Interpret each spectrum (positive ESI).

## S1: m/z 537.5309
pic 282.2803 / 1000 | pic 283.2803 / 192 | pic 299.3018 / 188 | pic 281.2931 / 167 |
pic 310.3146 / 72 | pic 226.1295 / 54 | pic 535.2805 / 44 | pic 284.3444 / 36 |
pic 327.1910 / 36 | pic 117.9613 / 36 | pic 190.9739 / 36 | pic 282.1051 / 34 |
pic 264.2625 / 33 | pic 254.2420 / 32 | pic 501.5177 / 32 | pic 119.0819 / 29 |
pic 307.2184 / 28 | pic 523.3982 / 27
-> C34H69N2O2+; most likely C34H68N2O2 as [M+H]+. No structure assigned. This scan alone may not settle the call. Confidence 0.76. RT 604 s.
Structure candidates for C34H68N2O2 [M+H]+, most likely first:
  N-[2-(hexadecanoylamino)ethyl]hexadecanamide, CCCCCCCCCCCCCCCC(=O)NCCNC(=O)CCCCCCCCCCCCCCC: 0.45
  not listed: 0.55
Peak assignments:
  282.2803 C18H36NO+

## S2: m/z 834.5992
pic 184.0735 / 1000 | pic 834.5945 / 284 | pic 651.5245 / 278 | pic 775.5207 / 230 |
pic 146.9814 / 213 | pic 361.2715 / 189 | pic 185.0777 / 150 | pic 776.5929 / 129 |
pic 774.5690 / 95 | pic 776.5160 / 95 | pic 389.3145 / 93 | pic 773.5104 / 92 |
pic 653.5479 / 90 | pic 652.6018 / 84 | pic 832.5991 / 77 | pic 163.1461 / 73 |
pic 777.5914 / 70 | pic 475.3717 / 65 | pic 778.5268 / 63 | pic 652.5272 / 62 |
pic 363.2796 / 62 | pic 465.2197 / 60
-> Probably PC 40:6, C48H84NO8P, as [M+H]+. Confidence 0.87. RT 613 s.
Peak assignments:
  652.6018 C44H78NO2+
  776.5929 C46H83NO6P+
  834.5945 C48H85NO8P+ (precursor)

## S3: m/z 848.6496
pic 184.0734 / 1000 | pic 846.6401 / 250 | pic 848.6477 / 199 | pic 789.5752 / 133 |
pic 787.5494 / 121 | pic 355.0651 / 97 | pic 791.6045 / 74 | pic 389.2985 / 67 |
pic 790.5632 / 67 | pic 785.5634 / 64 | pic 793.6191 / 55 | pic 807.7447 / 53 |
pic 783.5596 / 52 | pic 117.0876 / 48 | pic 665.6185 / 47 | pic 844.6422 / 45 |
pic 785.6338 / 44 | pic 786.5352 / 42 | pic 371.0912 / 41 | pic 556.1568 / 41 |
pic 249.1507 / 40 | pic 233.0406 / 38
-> Probably PC O-42:6, C50H90NO7P, as [M+H]+. Confidence 0.75. RT 623 s.
Peak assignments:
  789.5752 C47H82O7P+
  848.6477 C50H91NO7P+ (precursor)

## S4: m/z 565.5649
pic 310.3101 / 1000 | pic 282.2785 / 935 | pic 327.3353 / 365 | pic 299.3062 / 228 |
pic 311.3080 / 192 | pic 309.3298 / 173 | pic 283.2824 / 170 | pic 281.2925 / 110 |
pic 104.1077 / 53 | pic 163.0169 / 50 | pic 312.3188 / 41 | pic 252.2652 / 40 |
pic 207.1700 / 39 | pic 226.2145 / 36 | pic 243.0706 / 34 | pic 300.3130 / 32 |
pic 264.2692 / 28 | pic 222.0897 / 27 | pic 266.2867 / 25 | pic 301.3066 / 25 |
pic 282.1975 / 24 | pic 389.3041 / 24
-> Likely N-[2-(hexadecanoylamino)ethyl]octadecanamide, CCCCCCCCCCCCCCCCCC(=O)NCCNC(=O)CCCCCCCCCCCCCCC or a close isomer (C36H72N2O2, [M+H]+). Likely class: Fatty Acyls. This scan alone may not settle the call. Confidence 0.74. RT 584 s.
Structure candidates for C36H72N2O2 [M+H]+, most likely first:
  N-[2-(hexadecanoylamino)ethyl]octadecanamide, CCCCCCCCCCCCCCCCCC(=O)NCCNC(=O)CCCCCCCCCCCCCCC: 0.74
  not listed: 0.26
Peak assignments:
  104.1077 C5H14NO+
  282.2785 C18H36NO+
  299.3062 C18H39N2O+
  310.3101 C20H40NO+
  327.3353 C20H43N2O+

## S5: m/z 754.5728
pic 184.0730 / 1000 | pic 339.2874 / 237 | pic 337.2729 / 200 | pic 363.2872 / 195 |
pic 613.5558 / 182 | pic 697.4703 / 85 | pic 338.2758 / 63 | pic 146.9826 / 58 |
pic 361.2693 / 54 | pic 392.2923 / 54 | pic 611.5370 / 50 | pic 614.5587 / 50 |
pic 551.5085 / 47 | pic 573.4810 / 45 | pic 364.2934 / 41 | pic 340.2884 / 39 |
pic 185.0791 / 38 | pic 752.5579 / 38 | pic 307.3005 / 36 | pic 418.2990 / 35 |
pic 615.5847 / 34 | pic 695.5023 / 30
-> Tentative composition C43H81NO7P+. Confidence 0.72. RT 580 s.
Peak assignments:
  337.2729 C21H37O3+
  392.2923 C20H43NO4P+
  611.5370 C41H71O3+
  613.5558 C41H73O3+

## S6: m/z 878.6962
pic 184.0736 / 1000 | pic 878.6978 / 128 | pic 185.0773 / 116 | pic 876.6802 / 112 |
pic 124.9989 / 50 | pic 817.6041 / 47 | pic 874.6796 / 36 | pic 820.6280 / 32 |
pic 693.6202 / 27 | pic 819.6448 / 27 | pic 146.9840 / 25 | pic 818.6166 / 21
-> C52H97NO7P+; most likely C52H96NO7P as [M+H]+. No structure assigned. Confidence 0.84. RT 580 s.
Peak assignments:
  124.9989 C2H6O4P+
  878.6978 C52H97NO7P+ (precursor)

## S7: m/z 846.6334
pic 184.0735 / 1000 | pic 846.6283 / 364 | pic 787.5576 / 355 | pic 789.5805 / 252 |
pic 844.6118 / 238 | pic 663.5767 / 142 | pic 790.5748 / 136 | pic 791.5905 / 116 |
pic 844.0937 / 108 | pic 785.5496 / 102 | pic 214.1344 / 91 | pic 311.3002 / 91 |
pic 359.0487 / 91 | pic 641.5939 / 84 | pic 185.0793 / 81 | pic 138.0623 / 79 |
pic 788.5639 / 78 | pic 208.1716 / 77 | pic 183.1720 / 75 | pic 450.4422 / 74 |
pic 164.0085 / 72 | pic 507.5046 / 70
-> Tentative composition C50H89NO7P+. Confidence 0.58. RT 609 s.
Peak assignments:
  789.5805 C47H82O7P+
  790.5748 C46H81NO7P+
  846.6283 C50H89NO7P+ (precursor)

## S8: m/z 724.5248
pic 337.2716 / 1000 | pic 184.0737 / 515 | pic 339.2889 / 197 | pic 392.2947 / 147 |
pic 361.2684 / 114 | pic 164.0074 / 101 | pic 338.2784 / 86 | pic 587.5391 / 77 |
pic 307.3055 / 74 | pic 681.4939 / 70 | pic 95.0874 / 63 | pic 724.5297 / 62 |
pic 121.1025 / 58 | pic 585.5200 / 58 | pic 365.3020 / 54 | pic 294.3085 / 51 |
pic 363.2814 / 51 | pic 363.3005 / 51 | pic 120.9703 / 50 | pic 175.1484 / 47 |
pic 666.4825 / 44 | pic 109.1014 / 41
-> Tentative composition C41H75NO7P+. This scan alone may not settle the call. RT 624 s.

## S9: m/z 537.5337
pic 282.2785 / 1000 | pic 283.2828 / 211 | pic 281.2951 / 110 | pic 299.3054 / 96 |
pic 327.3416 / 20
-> Tentatively N-[2-(hexadecanoylamino)ethyl]hexadecanamide, CCCCCCCCCCCCCCCC(=O)NCCNC(=O)CCCCCCCCCCCCCCC or a related isomer (C34H68N2O2, [M+H]+). Likely class: Fatty Acyls. Confidence 0.68. RT 607 s.
Structure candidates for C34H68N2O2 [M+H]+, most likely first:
  N-[2-(hexadecanoylamino)ethyl]hexadecanamide, CCCCCCCCCCCCCCCC(=O)NCCNC(=O)CCCCCCCCCCCCCCC: 0.68
  not listed: 0.32
Peak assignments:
  281.2951 C18H37N2+
  282.2785 C18H36NO+
  299.3054 C18H39N2O+

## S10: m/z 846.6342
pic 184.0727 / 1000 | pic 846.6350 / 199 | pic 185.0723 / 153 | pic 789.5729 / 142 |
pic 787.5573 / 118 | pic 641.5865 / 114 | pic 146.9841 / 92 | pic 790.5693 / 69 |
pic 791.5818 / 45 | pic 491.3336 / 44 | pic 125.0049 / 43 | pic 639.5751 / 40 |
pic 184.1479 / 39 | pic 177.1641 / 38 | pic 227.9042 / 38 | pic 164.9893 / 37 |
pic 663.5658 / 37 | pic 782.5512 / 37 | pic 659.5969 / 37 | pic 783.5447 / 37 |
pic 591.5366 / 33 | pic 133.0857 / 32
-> Tentatively the lipid PC O-42:7 (C50H88NO7P, [M+H]+). Confidence 0.65. RT 586 s.
Peak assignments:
  146.9841 C4H4O4P+
  641.5865 C43H77O3+
  846.6350 C50H89NO7P+ (precursor)

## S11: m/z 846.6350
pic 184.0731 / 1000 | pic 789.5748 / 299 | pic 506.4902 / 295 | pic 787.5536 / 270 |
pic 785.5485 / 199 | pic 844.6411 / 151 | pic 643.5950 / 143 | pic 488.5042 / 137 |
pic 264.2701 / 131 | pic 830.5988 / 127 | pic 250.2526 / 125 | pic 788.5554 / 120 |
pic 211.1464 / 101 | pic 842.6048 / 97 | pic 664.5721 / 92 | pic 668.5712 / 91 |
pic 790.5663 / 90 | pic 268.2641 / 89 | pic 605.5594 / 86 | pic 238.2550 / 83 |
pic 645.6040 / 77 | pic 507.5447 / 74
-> C50H89NO7P+; most likely C50H88NO7P as [M+H]+. No structure assigned. Confidence 0.75. RT 606 s.
Peak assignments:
  211.1464 C9H24O3P+
  250.2526 C17H32N+
  264.2701 C18H34N+
  268.2641 C17H34NO+
  668.5712 C40H79NO4P+

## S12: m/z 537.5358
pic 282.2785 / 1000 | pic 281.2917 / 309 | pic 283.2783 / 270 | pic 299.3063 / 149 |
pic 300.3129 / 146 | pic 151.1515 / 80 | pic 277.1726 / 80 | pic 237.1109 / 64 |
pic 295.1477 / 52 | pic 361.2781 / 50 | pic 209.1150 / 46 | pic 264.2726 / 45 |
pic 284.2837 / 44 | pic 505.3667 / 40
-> Tentatively N-[2-(hexadecanoylamino)ethyl]hexadecanamide, CCCCCCCCCCCCCCCC(=O)NCCNC(=O)CCCCCCCCCCCCCCC or a related isomer (C34H68N2O2, [M+H]+). This scan alone may not settle the call. Confidence 0.57. RT 604 s.
Structure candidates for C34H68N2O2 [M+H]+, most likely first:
  N-[2-(hexadecanoylamino)ethyl]hexadecanamide, CCCCCCCCCCCCCCCC(=O)NCCNC(=O)CCCCCCCCCCCCCCC: 0.57
  not listed: 0.43
Peak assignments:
  282.2785 C18H36NO+
  299.3063 C18H39N2O+

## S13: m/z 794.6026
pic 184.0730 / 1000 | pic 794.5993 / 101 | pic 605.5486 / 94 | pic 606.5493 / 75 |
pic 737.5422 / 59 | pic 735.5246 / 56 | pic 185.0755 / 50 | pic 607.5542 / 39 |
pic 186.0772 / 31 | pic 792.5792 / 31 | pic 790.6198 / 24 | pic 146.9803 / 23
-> Probably PC O-38:5, C46H84NO7P, as [M+H]+. This scan alone may not settle the call. Confidence 0.81. RT 583 s.
Peak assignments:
  605.5486 C39H73O4+
  794.5993 C46H85NO7P+ (precursor)

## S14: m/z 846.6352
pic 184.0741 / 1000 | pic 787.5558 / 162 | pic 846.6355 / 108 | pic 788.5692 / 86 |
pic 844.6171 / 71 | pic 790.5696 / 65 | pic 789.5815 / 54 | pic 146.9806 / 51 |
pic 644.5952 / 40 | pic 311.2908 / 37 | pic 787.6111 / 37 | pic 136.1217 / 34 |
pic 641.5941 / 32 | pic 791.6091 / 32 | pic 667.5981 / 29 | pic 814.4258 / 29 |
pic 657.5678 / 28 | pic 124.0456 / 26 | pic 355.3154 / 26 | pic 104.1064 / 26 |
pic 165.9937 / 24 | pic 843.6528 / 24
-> Tentatively the lipid PC O-42:7 (C50H88NO7P, [M+H]+). This scan alone may not settle the call. Confidence 0.69. RT 593 s.
Peak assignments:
  789.5815 C47H82O7P+
  846.6355 C50H89NO7P+ (precursor)

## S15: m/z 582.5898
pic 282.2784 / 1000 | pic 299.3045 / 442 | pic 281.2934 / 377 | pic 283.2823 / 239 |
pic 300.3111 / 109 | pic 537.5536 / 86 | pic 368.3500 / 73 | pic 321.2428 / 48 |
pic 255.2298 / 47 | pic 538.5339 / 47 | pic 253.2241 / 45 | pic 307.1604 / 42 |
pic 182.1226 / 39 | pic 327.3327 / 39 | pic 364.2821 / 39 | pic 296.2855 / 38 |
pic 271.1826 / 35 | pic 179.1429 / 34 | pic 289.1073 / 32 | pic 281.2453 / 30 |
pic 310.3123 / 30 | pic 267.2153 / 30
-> Tentatively N-[2-(hexadecanoylamino)ethyl]octadecanamide, CCCCCCCCCCCCCCCCCC(=O)NCCNC(=O)CCCCCCCCCCCCCCC or a related isomer (C36H72N2O2, [M+NH4]+). Confidence 0.68. RT 611 s.
Structure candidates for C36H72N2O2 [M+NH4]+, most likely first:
  N-[2-(hexadecanoylamino)ethyl]octadecanamide, CCCCCCCCCCCCCCCCCC(=O)NCCNC(=O)CCCCCCCCCCCCCCC: 0.68
  not listed: 0.32
Peak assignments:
  282.2784 C18H36NO+
  299.3045 C18H39N2O+

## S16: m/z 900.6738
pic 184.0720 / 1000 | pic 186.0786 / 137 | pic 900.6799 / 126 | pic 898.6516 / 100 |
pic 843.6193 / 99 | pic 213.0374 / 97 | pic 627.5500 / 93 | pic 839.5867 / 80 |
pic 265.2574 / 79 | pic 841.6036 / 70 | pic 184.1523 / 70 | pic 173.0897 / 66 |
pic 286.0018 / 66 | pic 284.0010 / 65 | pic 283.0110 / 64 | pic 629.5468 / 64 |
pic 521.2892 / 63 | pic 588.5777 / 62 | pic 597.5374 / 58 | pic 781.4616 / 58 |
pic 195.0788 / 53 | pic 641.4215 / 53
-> Tentative composition C52H96NNaO7P+. Another ion of the same compound would help confirm this. RT 583 s.

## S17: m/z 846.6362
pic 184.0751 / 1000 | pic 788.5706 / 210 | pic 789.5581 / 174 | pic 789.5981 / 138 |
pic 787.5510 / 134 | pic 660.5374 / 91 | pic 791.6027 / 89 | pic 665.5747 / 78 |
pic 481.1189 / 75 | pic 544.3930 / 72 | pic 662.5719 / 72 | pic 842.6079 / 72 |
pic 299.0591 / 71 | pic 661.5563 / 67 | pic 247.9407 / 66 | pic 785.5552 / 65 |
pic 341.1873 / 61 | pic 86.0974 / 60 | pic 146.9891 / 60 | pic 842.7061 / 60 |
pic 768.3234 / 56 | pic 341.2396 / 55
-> Probably PC O-42:7, C50H88NO7P, as [M+H]+. Confidence 0.75. RT 621 s.
Peak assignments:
  86.0974 C5H12N+
  341.1873 C18H30O4P+
  544.3930 C33H55NO3P+
  788.5706 C47H81O7P+•

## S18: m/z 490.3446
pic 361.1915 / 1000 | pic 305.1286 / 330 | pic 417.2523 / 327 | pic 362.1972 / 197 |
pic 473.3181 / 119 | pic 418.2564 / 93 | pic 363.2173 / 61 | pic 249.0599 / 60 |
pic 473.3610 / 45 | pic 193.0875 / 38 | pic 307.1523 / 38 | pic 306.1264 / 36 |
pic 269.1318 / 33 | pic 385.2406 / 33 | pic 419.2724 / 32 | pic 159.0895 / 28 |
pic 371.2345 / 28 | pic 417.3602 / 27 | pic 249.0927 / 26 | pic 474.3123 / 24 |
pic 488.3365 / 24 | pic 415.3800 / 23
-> Tentative composition C29H49NO3P+. Confidence 0.52. RT 588 s.
Structure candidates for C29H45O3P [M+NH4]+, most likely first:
  CC(C)(C)c1ccc(OP(C)(=O)Oc2ccc(C(C)(C)C)cc2C(C)(C)C)c(C(C)(C)C)c1: 0.24
  bis(2,4-ditert-butylphenyl) methyl phosphite, COP(Oc1ccc(C(C)(C)C)cc1C(C)(C)C)Oc1ccc(C(C)(C)C)cc1C(C)(C)C: 0.07
  not listed: 0.69
Peak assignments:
  305.1286 C17H22O3P+
  361.1915 C21H30O3P+
  473.3181 C29H46O3P+

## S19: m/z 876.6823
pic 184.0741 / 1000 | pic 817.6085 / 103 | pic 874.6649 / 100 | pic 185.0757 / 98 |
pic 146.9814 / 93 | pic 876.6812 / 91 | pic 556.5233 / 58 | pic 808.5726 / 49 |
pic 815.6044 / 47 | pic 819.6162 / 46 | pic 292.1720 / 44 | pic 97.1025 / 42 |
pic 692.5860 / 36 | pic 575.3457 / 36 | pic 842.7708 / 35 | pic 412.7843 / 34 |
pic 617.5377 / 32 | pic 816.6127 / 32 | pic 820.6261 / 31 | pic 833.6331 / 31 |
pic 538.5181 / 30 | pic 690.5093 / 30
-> Probably PC O-44:6, C52H94NO7P, as [M+H]+. This scan alone may not settle the call. Confidence 0.83. RT 607 s.
Peak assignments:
  817.6085 C49H86O7P+
  876.6812 C52H95NO7P+ (precursor)

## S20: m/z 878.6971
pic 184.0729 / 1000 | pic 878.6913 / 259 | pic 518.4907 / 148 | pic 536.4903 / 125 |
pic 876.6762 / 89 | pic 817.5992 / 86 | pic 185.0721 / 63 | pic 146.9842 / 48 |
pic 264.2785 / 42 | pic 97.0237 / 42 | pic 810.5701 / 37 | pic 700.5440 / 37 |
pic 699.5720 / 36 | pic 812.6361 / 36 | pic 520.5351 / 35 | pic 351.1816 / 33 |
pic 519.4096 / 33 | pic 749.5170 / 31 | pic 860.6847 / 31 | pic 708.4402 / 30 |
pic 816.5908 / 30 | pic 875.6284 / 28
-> Probably PC O-44:5, C52H96NO7P, as [M+H]+. Confidence 0.87. RT 614 s.
Peak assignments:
  146.9842 C4H4O4P+
  518.4907 C34H64NO2+
  878.6913 C52H97NO7P+ (precursor)

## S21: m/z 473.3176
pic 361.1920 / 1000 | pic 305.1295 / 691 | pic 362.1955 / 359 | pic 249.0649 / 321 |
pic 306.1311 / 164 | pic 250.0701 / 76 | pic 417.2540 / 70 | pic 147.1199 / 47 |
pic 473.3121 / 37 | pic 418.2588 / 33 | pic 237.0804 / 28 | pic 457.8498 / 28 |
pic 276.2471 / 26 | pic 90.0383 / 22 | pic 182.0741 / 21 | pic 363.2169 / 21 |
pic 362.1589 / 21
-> C29H46O3P+; most likely C29H45O3P as [M+H]+. No structure assigned. This scan alone may not settle the call. Confidence 0.83. RT 587 s.
Structure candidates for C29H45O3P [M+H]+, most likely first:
  bis(2,4-ditert-butylphenyl) methyl phosphite, COP(Oc1ccc(C(C)(C)C)cc1C(C)(C)C)Oc1ccc(C(C)(C)C)cc1C(C)(C)C: 0.24
  CC(C)(C)c1ccc(OP(C)(=O)Oc2ccc(C(C)(C)C)cc2C(C)(C)C)c(C(C)(C)C)c1: 0.07
  Cc1cc(C(C)(C)C)c(OP(O)Oc2ccc(C(C)(C)C)cc2C(C)(C)C)c(C(C)(C)C)c1: 0.03
  not listed: 0.66
Peak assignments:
  305.1295 C17H22O3P+
  361.1920 C21H30O3P+
  417.2540 C25H38O3P+

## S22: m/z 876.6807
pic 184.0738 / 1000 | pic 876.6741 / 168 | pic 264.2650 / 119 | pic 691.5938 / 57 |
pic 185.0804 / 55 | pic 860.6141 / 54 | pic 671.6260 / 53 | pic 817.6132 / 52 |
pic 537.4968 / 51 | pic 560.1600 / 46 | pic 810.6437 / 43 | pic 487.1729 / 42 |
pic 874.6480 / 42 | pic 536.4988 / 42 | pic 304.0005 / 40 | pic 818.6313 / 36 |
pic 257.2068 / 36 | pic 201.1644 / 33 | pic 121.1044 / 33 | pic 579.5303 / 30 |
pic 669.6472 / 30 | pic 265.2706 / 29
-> Probably PC O-44:6, C52H94NO7P, as [M+H]+. Confidence 0.75. RT 617 s.
Peak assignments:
  185.0804 C9H13O4+
  817.6132 C49H86O7P+
  876.6741 C52H95NO7P+ (precursor)

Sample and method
Sample origin: Homo sapiens
Instrument: maXis
Preparation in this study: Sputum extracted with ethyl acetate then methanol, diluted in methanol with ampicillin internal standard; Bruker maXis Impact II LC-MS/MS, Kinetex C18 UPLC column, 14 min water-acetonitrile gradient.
Material: sputum
Extract: ethyl acetate and methanol
Method: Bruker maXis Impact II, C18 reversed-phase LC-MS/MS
Clinical group: cystic fibrosis
Data set: Longitudinal CF Sputum Samples
Accession: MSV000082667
